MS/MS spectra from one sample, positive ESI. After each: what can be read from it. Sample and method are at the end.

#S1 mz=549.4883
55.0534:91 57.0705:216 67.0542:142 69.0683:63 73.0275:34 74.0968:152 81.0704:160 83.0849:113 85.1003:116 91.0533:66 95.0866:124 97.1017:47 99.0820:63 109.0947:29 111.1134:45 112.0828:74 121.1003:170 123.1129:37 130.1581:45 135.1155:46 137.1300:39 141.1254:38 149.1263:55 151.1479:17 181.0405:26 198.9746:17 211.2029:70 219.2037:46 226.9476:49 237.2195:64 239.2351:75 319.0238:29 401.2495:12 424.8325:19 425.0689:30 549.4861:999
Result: Tentative composition C35H65O4+. (p = 0.55).
Assigned peaks: 549.4861 C35H65O4+ (precursor) | 239.2351 C16H31O+ | 237.2195 C16H29O+ | 151.1479 C11H19+ | 135.1155 C10H15+ | 121.1003 C9H13+ | 97.1017 C7H13+ | 91.0533 C7H7+ | 85.1003 C6H13+ | 83.0849 C6H11+ | 81.0704 C6H9+ | 73.0275 C3H5O2+ | 67.0542 C5H7+ | 57.0705 C4H9+ | 55.0534 C4H7+

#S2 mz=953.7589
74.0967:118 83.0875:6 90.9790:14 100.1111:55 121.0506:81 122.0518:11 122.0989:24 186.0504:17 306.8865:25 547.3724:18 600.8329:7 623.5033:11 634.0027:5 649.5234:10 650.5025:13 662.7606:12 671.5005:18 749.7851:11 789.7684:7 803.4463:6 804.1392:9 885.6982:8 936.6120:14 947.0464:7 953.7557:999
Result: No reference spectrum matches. Formula: undetermined. By mass alone: 100.1111 C6H14N+, 74.0967 C4H12N+.

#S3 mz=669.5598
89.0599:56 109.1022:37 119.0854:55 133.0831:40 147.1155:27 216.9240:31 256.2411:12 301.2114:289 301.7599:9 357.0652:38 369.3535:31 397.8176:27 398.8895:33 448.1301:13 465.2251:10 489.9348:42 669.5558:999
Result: Tentative composition C47H73O2+.

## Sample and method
Organism or sample type: Homo sapiens
Acquired on: 6545 Q-TOF LC/MS
Study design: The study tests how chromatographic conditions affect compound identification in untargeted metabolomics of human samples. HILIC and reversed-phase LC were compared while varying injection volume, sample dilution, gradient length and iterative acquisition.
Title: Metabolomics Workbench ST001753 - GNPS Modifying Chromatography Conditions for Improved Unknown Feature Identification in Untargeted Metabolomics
